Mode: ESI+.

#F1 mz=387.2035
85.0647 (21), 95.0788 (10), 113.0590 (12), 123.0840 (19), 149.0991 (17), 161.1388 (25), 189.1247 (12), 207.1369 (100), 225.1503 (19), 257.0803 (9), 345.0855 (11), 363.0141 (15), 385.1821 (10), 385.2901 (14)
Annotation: Losses from the precursor: C6H10O5 to 225.1503. By mass alone: 161.1388 C6H17N4O+, 85.0647 C5H9O+. No formula scored well. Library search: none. Elutes at 131 s.

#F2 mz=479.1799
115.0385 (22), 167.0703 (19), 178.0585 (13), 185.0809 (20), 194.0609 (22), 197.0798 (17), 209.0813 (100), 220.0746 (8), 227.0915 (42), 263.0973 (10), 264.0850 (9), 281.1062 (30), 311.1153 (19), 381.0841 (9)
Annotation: By mass alone: 167.0703 C9H11O3+, 115.0385 C5H7O3+. Formula candidates: C18H31N4O9S+ (score 0.08, explains 97%). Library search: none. Elutes at 122 s.

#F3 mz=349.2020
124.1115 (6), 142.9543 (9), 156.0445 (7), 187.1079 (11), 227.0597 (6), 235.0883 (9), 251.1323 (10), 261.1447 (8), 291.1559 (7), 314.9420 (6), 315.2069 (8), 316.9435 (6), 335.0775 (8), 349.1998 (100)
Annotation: Ion formula probably C20H29O5+. This scan alone may not settle the call. Elutes at 233 s.

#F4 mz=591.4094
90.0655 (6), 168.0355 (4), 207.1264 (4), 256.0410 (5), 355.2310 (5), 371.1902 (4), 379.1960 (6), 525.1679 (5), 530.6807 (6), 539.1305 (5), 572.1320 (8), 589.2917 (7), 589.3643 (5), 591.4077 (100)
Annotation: Ion formula probably C29H60NaO10+. This ion alone may not settle the call. Elutes at 363 s.

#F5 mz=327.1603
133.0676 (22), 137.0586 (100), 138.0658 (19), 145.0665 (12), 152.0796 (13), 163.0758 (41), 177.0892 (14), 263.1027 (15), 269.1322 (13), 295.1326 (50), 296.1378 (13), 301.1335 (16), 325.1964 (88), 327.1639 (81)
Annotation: Losses from the precursor: CH4O to 295.1326. By mass alone: 138.0658 C6H8N3O+. No formula scored well. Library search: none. Elutes at 169 s.

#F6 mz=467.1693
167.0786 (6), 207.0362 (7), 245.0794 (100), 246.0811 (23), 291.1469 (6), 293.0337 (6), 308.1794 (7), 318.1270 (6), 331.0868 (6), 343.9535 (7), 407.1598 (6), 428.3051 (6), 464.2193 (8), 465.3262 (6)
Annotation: Ion formula probably C24H28NaO8+. This scan alone may not settle the call. Estimated probability 0.68. Elutes at 269 s.
Assigned peaks: 245.0794 C14H13O4+

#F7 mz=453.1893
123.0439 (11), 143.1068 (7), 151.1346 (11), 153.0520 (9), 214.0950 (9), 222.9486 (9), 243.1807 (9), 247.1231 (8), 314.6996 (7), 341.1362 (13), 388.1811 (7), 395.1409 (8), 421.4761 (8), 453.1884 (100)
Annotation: Ion formula probably C24H30NaO7+. This ion alone may not settle the call. Elutes at 287 s.

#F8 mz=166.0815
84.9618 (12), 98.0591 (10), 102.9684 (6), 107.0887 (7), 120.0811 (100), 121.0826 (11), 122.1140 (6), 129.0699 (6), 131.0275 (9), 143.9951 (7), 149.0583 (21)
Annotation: No formula scored well. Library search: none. Elutes at 31 s.
